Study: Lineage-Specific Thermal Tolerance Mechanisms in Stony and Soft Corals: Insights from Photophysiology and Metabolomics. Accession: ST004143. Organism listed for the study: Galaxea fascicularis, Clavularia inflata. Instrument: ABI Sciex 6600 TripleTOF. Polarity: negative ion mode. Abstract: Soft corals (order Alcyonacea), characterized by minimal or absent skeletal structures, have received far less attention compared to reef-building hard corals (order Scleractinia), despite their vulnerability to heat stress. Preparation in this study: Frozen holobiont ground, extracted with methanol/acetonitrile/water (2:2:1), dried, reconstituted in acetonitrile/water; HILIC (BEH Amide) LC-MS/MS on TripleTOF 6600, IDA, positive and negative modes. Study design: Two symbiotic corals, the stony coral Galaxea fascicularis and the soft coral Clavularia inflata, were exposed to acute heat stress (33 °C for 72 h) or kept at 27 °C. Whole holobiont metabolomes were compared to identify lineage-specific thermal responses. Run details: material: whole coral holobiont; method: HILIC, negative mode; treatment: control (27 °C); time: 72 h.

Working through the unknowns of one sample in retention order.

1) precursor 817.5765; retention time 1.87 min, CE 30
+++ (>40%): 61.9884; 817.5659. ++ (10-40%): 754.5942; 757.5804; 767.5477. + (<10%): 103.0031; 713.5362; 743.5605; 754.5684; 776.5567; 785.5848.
Best ion formula, uncertain: C44H83NO10P-. The selected precursor is its M+1 isotope peak.

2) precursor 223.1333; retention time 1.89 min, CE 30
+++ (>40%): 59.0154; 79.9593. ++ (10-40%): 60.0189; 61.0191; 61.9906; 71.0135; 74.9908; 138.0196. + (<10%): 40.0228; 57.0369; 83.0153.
Best ion formula, uncertain: C13H19O3-. Possibly formed in the source. Much of the strong signal is not assigned to this ion. The spectrum may be mixed.

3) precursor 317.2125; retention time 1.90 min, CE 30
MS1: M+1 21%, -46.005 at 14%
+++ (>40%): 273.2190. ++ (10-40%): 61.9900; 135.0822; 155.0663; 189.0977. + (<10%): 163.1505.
Ion formula C20H29O3-; adduct and structure open. Possibly formed in the source.

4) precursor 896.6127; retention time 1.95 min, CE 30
+++ (>40%): 752.5657; 822.6025. ++ (10-40%): 826.5927 [C47H83FO10-•]; 896.6094 [C47H85F3NO11- precursor]. + (<10%): 129.0185; 129.0570; 331.2652; 464.3091; 705.4855; 707.4698; 733.5271; 734.5289; 734.5505; 738.4972; 749.5209; 777.5198; 792.5981; 821.6065; 822.5029; 822.5479; 822.6782; 834.5934.
Probably HexCer 39:2;O3, C45H85NO9, as [M+CF3COO]-. Another ion of the same compound would help confirm this.

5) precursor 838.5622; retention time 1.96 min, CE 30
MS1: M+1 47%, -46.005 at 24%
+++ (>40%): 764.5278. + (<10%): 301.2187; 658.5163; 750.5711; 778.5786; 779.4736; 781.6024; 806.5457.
Best ion formula, uncertain: C46H81NO10P-. This scan alone may not settle the call.

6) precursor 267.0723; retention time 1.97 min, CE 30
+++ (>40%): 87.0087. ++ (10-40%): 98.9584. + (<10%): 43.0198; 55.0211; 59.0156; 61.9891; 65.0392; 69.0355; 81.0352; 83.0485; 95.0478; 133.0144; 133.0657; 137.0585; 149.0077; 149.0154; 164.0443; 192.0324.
Formula candidates: C10H19O4S2- (56% of fragment height). Neutral losses: C6H12O6 to 87.0087. Small ions: 87.0087 C3H3O3-, 43.0198 C2H3O-. The spectrum may be mixed.

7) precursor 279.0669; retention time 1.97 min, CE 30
+++ (>40%): 71.0153; 87.0085 [C3H3O3-]; 94.0267; 112.9885 [C4HO4-]; 134.0409; 153.0033; 202.0222 [C6H6N2O6-•]. ++ (10-40%): 61.9902; 123.0961.
Best ion formula, uncertain: C9H15N2O6S-. This scan alone may not settle the call. The spectrum may be mixed.

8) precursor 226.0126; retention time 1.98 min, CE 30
+++ (>40%): 61.9905; 142.9986 [C5H3O5-]. ++ (10-40%): 102.0145. + (<10%): 45.9954; 59.0149.
Best ion formula, uncertain: C6H9ClNO6-. The spectrum may be mixed.

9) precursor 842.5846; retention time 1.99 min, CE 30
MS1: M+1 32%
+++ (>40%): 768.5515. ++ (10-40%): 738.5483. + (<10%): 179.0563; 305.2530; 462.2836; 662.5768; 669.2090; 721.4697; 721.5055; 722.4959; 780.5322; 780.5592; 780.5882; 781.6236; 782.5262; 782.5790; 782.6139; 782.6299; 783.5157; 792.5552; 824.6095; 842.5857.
Probably PC 36:4, C44H80NO8P, as [M+CH3COO]-. The selected precursor is its M+2 isotope peak.

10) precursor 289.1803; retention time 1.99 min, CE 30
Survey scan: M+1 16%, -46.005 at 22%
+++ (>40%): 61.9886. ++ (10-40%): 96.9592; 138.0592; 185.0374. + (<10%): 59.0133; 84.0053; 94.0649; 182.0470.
Best ion formula, uncertain: C18H25O3-. Another ion of the same compound would help confirm this. Much of the strong signal is not assigned to this ion.

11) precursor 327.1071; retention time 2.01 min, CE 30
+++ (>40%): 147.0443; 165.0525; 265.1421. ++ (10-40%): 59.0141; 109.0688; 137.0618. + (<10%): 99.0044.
Neutral losses: C6H12O6 to 147.0443. Small ions: 59.0141 C2H3O2-. The spectrum may be mixed.

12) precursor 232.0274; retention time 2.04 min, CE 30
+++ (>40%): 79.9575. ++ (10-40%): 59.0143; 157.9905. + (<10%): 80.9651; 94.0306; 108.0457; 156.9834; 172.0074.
Formula candidates: C8H10NO5S- (86% of fragment height). The first would be C8H11NO5S as [M-H]-. If C8H10NO5S-: fragments: 172.0074 C6H6NO3S-, 59.0143 C2H3O2-.

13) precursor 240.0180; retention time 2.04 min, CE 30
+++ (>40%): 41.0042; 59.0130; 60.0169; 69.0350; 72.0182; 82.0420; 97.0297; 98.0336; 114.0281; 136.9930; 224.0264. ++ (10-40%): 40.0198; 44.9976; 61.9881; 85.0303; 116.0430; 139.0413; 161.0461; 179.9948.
Small ions: 97.0297 C5H5O2-, 85.0303 C4H5O2-, 69.0350 C4H5O-, 59.0130 C2H3O2-, 40.0198 C2H2N-. The spectrum may be mixed.

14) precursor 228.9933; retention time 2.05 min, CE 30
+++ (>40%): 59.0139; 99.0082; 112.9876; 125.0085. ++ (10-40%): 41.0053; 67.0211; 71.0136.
Formula candidates: C5H10O6PS- (79% of fragment height). Small ions: 99.0082 C4H3O3-, 71.0136 C3H3O2-, 59.0139 C2H3O2-.

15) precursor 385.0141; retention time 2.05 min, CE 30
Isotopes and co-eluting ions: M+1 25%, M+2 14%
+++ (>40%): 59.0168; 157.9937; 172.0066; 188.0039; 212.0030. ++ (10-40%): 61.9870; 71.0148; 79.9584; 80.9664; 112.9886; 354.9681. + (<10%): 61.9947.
Formula candidates: C9H15N4O7P2S- (77% of fragment height).

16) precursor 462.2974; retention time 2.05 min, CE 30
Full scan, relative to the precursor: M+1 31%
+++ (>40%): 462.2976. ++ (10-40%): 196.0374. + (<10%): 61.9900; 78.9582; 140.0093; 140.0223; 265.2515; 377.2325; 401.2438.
Formula candidates: C25H40N3O5- (82% of fragment height). If C25H40N3O5-: fragment formulas: 401.2438 C23H33N2O4-, 377.2325 C22H33O5-, 140.0093 C4H2N3O3-.

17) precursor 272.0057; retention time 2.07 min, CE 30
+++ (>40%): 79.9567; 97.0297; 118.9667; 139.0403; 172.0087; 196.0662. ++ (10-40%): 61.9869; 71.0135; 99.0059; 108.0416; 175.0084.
Small ions: 71.0135 C3H3O2-. The spectrum may be mixed.

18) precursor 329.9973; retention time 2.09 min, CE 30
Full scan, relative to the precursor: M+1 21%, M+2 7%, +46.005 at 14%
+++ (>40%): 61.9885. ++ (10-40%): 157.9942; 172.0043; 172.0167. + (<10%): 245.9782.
Formula candidates: C12H7F2NO6P- (100% of fragment height); C13H7ClF2NO5- (100% of fragment height).

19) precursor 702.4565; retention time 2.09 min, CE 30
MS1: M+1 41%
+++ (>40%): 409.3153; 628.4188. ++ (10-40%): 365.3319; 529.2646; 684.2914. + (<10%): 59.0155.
Formula candidates: C33H69NO12P- (78% of fragment height). If C33H69NO12P-: main product ions: 628.4188 C30H63NO10P-, 409.3153 C21H45O7-.

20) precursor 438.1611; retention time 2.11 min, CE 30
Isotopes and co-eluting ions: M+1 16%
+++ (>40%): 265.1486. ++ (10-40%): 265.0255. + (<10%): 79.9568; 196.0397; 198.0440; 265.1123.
Formula candidates: C21H28NO7S- (100% of fragment height).

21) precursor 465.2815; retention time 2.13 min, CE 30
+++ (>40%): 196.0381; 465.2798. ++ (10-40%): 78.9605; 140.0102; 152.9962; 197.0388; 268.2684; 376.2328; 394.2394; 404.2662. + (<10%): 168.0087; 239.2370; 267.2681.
Best ion formula, uncertain: C22H43NO7P-. The selected precursor is its M+1 isotope peak.

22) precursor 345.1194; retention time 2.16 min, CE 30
+++ (>40%): 147.0441 [C9H7O2-]; 165.0556 [C9H9O3-]; 172.0065. ++ (10-40%): 79.9589; 157.9926. + (<10%): 72.9930; 103.0547 [C8H7-]; 119.0520; 265.0735.
C15H21O9-; most likely C15H22O9 as [M-H]-. No structure assigned. This scan alone may not settle the call. The spectrum may be mixed.
Structure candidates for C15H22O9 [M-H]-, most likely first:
aucubin, OCC1=CC(O)C2C=COC(OC3OC(CO)C(O)C(O)C3O)C12 39%
CC12OC1CC1(O)C=COC(OC3OC(CO)C(O)C(O)C3O)C12 6%
something else 55%
